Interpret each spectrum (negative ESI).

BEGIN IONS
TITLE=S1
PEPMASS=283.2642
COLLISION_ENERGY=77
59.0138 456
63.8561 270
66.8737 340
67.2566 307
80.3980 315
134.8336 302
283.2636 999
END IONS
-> The ion is C18H35O2-. This scan alone may not settle the call. Much of the strong signal is not assigned to this ion. It comes off at 1060 s.

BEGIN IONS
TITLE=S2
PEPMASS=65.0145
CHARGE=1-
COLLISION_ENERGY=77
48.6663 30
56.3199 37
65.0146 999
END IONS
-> Ion formula probably C3HN2-. This scan alone may not settle the call. It comes off at 1060 s.

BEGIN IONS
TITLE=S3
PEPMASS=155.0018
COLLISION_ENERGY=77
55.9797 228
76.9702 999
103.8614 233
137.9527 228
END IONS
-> Ion formula probably C3H7O5S-. It comes off at 1057 s.
Peak formulas, by exact mass: 76.9702 = CHO2S- loss of C2H6O3
Chance of each structure for C3H8O5S [M-H]-: methyl 2,2-dihydroxyethanesulfonate, COS(=O)(=O)CC(O)O (0.13); not listed (0.87)

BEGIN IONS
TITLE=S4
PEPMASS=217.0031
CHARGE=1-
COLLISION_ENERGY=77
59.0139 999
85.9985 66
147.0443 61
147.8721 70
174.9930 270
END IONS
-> Neutral losses: C2H2O to 174.9930. Formula candidates: C4H11O6P2-, score 0.17. It comes off at 1061 s.

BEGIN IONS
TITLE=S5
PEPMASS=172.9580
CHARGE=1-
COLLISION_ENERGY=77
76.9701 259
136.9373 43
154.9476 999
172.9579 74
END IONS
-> Ion formula probably C2H5O5S2-. This ion alone may not settle the call. It comes off at 1058 s.
Peak formulas, by exact mass: 172.9579 = precursor; 154.9476 = C2H3O4S2- loss of H2O; 136.9373 = C2HO3S2- loss of 2 H2O; 76.9701 = CHO2S- loss of CH4O3S

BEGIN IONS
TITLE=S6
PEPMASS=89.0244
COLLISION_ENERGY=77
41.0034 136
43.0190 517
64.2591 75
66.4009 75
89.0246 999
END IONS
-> The ion is C3H5O3-. It comes off at 1057 s.
Peak formulas, by exact mass: 89.0246 = precursor; 43.0190 = C2H3O- loss of CH2O2; 41.0034 = C2HO- loss of CH4O2

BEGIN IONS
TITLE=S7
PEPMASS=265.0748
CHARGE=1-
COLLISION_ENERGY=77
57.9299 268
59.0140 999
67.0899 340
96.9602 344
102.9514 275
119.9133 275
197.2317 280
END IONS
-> The ion is C10H17O6S-. This scan alone may not settle the call. Much of the strong signal is not assigned to this ion. It comes off at 1058 s.

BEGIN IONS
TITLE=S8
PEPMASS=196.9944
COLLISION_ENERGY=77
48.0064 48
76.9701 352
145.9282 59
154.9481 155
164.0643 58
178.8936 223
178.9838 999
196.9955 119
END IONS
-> Likely inorganic or metal-containing ion. It comes off at 1056 s.

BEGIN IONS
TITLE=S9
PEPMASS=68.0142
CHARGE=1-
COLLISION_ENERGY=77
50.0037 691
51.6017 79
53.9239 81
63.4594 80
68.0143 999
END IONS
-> Likely formula C3H3NO ([M-H]-, ion C3H2NO-). It comes off at 1059 s.
Peak formulas, by exact mass: 68.0143 = precursor; 50.0037 = C3N- loss of H2O

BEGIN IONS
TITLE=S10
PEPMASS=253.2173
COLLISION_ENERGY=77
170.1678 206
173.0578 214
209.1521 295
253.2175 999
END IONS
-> The ion is C16H29O2-. The spectrum may be mixed. It comes off at 1057 s.

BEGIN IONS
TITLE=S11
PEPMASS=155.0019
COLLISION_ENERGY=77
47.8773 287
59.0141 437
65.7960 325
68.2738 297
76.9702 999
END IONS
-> Ion formula probably C3H7O5S-. It comes off at 1060 s.
Peak formulas, by exact mass: 76.9702 = CHO2S- loss of C2H6O3; 59.0141 = C2H3O2- loss of CH4O3S
Chance of each structure: LLQ, O=S(=O)(O)CC(O)CO as [M-H]- (0.06); methyl hydroxymethanesulfinate, COS(=O)CO as [M+HCOO]- (0.04); 1,2,3-trihydroxypropane-1-sulfinic acid, O=S(O)C(O)C(O)CO as [M-H]- (0.04); not listed (0.86)

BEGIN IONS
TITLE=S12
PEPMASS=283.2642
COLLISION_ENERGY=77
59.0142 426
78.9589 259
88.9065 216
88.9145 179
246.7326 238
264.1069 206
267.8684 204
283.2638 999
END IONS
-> Likely formula C18H36O2 ([M-H]-, ion C18H35O2-). It comes off at 1056 s.

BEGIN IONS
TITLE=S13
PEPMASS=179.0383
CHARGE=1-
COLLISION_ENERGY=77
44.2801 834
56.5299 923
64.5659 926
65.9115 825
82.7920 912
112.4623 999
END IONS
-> Ion formula probably C6H11O4S-. This scan alone may not settle the call. Much of the strong signal is not assigned to this ion. It comes off at 1059 s.

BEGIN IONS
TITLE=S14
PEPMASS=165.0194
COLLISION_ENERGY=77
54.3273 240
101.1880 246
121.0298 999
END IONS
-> Likely formula C8H6O4 ([M-H]-, ion C8H5O4-). This scan alone may not settle the call. It comes off at 1058 s.
Peak formulas, by exact mass: 121.0298 = C7H5O2- loss of CO2

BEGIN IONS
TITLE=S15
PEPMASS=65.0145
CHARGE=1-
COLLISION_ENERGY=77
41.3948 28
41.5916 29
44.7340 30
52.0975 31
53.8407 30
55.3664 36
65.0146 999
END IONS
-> Ion formula probably C3HN2-. This scan alone may not settle the call. It comes off at 1056 s.

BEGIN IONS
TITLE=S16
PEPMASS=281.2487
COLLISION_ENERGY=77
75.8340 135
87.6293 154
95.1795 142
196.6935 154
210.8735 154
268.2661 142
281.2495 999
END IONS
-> Ion formula probably C18H33O2-. This scan alone may not settle the call. It comes off at 1059 s.

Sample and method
Acquired on: Thermo Orbitrap Exploris 240
This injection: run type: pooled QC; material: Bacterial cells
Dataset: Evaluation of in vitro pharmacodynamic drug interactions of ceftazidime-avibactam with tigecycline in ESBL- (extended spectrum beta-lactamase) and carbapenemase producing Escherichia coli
